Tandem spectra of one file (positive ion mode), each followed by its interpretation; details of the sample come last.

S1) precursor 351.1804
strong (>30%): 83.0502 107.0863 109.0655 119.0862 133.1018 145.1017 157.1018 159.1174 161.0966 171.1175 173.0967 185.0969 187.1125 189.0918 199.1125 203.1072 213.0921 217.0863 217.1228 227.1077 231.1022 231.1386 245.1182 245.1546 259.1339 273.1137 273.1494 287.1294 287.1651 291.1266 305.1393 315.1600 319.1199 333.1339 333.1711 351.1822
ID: Losses from the precursor: H2O to 333.1711, C6H12O6 to 171.1175. C19H27O6+; most likely C19H26O6 as [M+H]+. No structure assigned. Observed at 7.1 min.

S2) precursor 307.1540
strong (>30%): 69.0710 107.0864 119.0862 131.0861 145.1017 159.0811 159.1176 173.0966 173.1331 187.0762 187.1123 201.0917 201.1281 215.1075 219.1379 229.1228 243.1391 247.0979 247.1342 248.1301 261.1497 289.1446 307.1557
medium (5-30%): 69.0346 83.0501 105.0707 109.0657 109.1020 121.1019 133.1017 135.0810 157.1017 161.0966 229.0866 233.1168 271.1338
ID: Losses from the precursor: H2O to 289.1446, CH2O2 to 261.1497, C2H4O2 to 247.1342, CH2O2 + H2O to 243.1391. C17H23O5+; most likely C17H22O5 as [M+H]+. No structure assigned. Observed at 7.1 min.

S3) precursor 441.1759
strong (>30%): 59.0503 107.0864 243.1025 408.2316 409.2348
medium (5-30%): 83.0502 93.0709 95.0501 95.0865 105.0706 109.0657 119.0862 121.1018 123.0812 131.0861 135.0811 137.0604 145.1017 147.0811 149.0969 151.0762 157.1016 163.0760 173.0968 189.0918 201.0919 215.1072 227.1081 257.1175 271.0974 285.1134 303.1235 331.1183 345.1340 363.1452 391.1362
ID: C21H29O10+; most likely C21H28O10 as [M+H]+. No structure assigned. Observed at 7.1 min.

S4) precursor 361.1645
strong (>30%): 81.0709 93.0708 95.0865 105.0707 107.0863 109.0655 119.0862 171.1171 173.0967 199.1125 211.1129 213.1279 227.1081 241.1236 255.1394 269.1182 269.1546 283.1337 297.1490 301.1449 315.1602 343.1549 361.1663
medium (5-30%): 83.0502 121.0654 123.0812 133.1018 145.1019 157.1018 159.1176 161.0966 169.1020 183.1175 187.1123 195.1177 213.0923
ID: Losses from the precursor: CH2O2 to 315.1602, C2H4O2 to 301.1449, C6H10O5 to 199.1125. C20H25O6+; most likely C20H24O6 as [M+H]+. No structure assigned. Observed at 7.1 min.

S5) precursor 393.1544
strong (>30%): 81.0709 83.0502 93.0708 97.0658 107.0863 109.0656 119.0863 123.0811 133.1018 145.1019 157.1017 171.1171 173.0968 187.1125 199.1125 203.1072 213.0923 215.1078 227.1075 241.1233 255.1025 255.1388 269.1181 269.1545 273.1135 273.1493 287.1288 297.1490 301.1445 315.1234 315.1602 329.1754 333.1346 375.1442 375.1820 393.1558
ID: Losses from the precursor: C2H4O2 to 333.1346, C6H12O6 to 213.0923. Composition C20H25O8+; not identified further. Observed at 7.2 min.

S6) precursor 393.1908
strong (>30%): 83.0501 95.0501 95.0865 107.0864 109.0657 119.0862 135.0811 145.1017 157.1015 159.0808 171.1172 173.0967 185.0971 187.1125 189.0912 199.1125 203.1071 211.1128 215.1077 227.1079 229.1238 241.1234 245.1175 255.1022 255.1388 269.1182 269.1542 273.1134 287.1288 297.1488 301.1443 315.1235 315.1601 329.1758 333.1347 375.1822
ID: Losses from the precursor: H2O to 375.1822. C21H29O7+; most likely C21H28O7 as [M+H]+. No structure assigned. Observed at 7.2 min.

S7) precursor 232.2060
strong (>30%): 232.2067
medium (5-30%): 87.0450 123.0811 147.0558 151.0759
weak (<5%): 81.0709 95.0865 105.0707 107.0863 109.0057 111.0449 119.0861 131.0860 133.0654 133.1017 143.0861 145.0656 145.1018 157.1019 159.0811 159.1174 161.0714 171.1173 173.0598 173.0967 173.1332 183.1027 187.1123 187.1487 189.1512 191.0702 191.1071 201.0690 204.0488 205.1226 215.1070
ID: Losses from the precursor: C3H9N to 173.1332. Best ion formula, uncertain: C16H26N+. Observed at 7.2 min.

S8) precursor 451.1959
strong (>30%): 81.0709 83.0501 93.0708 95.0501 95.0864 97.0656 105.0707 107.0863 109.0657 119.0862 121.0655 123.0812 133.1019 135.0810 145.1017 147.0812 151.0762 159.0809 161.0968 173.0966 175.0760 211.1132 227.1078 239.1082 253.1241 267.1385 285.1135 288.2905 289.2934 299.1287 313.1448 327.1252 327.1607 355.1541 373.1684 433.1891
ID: Losses from the precursor: H2O to 433.1891. C23H31O9+; most likely C23H30O9 as [M+H]+. No structure assigned. Observed at 7.2 min.

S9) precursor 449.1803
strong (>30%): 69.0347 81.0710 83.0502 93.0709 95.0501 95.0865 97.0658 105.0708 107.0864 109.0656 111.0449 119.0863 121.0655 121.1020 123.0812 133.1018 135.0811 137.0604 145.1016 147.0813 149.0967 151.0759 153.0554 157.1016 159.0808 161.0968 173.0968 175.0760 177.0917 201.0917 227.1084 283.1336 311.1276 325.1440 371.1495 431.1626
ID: C23H29O9+; most likely C23H28O9 as [M+H]+. No structure assigned. Observed at 7.2 min.

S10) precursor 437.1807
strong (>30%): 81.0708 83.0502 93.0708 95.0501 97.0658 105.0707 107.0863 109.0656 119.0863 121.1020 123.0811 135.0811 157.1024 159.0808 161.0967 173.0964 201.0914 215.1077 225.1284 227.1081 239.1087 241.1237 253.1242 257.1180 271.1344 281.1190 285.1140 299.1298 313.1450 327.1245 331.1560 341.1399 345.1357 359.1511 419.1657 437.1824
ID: C22H29O9+; most likely C22H28O9 as [M+H]+. No structure assigned. Observed at 7.2 min.

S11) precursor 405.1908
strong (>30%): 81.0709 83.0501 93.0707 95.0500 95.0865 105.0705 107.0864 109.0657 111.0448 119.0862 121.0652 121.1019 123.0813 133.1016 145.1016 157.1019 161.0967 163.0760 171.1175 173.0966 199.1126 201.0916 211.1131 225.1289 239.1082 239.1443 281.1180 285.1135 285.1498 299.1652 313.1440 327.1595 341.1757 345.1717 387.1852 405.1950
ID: Losses from the precursor: C2H4O2 to 345.1717, C6H12O6 to 225.1289. C22H29O7+; most likely C22H28O7 as [M+H]+. No structure assigned. Observed at 7.3 min.

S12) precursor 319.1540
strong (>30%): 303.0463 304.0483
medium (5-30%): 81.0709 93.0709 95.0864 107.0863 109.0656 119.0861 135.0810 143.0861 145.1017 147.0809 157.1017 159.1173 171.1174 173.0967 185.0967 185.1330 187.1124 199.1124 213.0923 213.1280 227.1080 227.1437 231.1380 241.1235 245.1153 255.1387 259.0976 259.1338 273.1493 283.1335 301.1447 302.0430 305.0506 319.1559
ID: Losses from the precursor: H2O to 301.1447, C2H4O2 to 259.1338, CH2O2 + H2O to 255.1387. C18H23O5+; most likely C18H22O5 as [M+H]+. No structure assigned. Observed at 7.3 min.

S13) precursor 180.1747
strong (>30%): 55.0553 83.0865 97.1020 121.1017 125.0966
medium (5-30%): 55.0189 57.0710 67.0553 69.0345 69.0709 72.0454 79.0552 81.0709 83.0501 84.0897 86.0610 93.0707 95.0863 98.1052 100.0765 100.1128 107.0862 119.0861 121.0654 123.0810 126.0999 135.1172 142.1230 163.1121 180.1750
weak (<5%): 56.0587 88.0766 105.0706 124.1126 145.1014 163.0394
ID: C12H22N+; most likely C12H21N as [M+H]+. No structure assigned. Observed at 7.3 min.
Ranked candidates for C12H21N [M+H]+: tricyclo[4.3.3.01,6]dodecan-8-amine, NC1CC23CCCCC2(CCC3)C1, p=0.07; rimantadine, CC(N)C12CC3CC(CC(C3)C1)C2, p=0.04; other, p=0.89

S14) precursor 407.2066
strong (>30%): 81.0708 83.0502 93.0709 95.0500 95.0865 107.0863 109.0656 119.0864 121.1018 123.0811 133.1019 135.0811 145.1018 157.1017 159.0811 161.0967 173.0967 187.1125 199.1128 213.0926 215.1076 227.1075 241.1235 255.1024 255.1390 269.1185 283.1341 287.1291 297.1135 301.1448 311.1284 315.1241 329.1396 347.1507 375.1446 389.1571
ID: C22H31O7+; most likely C22H30O7 as [M+H]+. No structure assigned. Observed at 7.3 min.

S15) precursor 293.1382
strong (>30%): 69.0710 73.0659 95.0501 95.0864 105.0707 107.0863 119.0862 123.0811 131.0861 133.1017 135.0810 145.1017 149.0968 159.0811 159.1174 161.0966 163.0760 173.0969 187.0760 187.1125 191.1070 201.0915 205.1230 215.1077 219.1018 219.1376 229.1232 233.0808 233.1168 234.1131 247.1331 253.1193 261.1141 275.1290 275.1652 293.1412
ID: Losses from the precursor: H2O to 275.1290, CH2O2 + H2O to 229.1232, C5H8O4 to 161.0966, C6H10O5 to 131.0861. Composition C16H21O5+; not identified further. Observed at 7.4 min.

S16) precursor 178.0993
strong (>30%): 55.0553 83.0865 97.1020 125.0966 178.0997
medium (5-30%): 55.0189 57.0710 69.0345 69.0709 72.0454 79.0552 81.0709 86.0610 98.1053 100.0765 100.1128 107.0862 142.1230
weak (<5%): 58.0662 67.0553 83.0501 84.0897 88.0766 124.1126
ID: Losses from the precursor: HCl to 142.1230. C8H17ClNO+; most likely C8H16ClNO as [M+H]+. No structure assigned. Observed at 7.4 min.
Ranked candidates for C8H16ClNO [M+H]+: 8-chlorooctanamide, NC(=O)CCCCCCCCl, p=0.34; 3-chlorooctanamide, CCCCCC(Cl)CC(N)=O, p=0.06; other, p=0.60

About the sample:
Source given for the study: environmental samples
Preparation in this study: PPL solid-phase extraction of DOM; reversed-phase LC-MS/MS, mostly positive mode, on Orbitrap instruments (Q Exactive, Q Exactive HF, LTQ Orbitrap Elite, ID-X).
Extract: PPL solid-phase extraction
Material: algae extract 5% in marine DOM
Method: laboratory 12
Dataset: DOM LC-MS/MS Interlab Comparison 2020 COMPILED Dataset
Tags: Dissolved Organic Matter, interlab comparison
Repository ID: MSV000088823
